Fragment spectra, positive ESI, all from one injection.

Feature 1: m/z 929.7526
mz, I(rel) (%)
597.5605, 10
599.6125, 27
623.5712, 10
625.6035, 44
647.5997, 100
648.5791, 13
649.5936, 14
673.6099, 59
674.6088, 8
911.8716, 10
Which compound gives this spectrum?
Ion formula C59H102NaO6+; adduct and structure open. This scan alone may not settle the call. It comes off at 27.6 min.

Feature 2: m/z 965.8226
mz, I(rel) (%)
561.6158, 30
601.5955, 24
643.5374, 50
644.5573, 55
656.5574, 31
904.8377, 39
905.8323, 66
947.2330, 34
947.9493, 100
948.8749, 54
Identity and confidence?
Ion formula probably C61H109N2O6+. This ion alone may not settle the call. It comes off at 27.6 min.

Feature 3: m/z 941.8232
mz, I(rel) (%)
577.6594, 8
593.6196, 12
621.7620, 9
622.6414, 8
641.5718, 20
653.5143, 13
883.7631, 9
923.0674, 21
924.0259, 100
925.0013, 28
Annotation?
Ion formula probably C59H109N2O6+. This ion alone may not settle the call. It comes off at 27.8 min.

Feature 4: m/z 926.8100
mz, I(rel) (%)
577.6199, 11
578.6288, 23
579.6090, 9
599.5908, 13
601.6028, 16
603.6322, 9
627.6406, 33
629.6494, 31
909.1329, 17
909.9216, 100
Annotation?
Ion formula C59H108NO6+; adduct and structure open. This scan alone may not settle the call. Some main peaks are unassigned, so the spectrum may be mixed. It comes off at 27.8 min.

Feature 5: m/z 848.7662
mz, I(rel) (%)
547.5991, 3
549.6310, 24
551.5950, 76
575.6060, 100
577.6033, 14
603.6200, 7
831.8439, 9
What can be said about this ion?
Ion formula C53H102NO6+; adduct and structure open. This scan alone may not settle the call. It comes off at 27.8 min.

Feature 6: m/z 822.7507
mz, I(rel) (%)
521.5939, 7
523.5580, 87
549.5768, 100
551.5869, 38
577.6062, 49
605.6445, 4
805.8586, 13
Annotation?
Ion formula probably C51H100NO6+. This scan alone may not settle the call. It comes off at 27.9 min.

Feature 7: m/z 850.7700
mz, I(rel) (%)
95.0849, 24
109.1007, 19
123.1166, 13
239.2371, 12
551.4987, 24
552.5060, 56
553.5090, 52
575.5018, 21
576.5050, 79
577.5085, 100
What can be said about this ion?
Ion formula probably C53H102NO6+. The selected precursor is its M+2 isotope peak. It comes off at 27.9 min.

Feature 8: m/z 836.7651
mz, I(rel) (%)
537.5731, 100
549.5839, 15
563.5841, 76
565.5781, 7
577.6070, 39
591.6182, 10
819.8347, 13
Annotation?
Ion formula probably C52H102NO6+. This scan alone may not settle the call. It comes off at 27.9 min.

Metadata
Instrument: LTQ Velos ETD
Study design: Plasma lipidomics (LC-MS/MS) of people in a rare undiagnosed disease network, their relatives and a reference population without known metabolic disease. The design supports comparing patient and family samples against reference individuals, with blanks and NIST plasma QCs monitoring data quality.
Run type: pooled QC
Method: LC-MS/MS lipidomics positive mode
Study: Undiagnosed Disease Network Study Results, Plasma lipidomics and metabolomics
